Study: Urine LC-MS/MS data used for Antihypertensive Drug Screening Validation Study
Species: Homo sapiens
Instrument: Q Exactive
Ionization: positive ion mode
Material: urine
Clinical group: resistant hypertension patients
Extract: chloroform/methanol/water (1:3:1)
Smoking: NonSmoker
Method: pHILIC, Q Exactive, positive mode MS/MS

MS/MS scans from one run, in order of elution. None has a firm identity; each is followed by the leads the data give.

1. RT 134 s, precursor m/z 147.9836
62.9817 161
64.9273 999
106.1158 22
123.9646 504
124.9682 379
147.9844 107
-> Likely inorganic or metal-containing ion.

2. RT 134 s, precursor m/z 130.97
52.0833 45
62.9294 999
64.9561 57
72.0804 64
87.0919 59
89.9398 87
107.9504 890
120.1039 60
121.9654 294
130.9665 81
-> Likely inorganic or metal-containing ion.

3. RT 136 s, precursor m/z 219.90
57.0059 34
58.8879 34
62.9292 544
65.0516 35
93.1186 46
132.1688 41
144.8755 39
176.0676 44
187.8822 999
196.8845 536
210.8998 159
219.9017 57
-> Likely inorganic or metal-containing ion.

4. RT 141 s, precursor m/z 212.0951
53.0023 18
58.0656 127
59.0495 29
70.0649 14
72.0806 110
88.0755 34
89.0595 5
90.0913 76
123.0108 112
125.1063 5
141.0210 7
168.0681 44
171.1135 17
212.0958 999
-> Small ions: 90.0913 C4H12NO+, 88.0755 C4H10NO+, 72.0806 C4H10N+, 70.0649 C4H8N+, 59.0495 C3H7O+, 58.0656 C3H8N+. Formula: undetermined. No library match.

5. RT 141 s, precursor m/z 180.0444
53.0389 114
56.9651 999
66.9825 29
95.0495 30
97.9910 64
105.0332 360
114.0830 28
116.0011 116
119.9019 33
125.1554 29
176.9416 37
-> Likely calcium adduct ion: CaC6H10N3O+.

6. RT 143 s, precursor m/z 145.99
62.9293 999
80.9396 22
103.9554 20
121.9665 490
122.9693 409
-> Likely inorganic or metal-containing ion.

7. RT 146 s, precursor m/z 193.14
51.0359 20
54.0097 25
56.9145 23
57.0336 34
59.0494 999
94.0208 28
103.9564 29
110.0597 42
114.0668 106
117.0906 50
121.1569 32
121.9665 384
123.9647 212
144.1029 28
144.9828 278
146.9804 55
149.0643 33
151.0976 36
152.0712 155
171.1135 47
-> Formula: undetermined. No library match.

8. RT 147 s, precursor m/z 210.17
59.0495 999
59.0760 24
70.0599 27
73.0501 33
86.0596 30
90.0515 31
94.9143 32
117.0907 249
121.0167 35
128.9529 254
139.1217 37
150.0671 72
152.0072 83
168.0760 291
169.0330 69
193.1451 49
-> Formula: undetermined. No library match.

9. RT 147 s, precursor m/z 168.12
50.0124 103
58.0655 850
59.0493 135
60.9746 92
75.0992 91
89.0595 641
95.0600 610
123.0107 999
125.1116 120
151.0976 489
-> Formula: undetermined. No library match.

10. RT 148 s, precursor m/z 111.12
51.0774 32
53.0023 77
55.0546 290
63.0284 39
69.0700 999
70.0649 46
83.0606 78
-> Formula: undetermined. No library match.

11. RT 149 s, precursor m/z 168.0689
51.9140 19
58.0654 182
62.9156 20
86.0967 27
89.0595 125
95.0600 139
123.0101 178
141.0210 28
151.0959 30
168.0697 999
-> Small ions: 89.0595 C4H9O2+, 86.0967 C5H12N+, 58.0654 C3H8N+. Often a marker: 89.0595 (polyethylene glycol unit); isomers are possible. Formula: undetermined. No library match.

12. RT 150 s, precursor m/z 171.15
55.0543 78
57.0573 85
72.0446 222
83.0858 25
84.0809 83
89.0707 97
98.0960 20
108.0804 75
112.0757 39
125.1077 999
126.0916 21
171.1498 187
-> Small ions: 125.1077 C7H13N2+, 89.0707 C3H9N2O+, 84.0809 C5H10N+, 72.0446 C3H6NO+, 55.0543 C4H7+. Formula: undetermined. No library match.

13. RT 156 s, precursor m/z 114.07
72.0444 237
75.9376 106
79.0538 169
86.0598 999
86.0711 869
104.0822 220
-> Formula: undetermined. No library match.

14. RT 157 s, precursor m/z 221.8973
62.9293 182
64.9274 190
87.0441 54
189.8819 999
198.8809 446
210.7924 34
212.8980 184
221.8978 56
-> Likely inorganic or metal-containing ion.

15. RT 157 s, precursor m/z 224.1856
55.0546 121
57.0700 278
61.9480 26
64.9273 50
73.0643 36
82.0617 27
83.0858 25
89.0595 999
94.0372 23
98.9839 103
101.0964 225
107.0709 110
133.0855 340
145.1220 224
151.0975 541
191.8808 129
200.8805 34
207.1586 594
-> Small ions: 151.0975 C7H11N4+, 107.0709 C4H11O3+. Formula: undetermined. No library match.

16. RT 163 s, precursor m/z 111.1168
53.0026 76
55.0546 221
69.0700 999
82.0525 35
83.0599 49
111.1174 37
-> Small ions: 69.0700 C5H9+, 55.0546 C4H7+. Formula: undetermined. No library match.
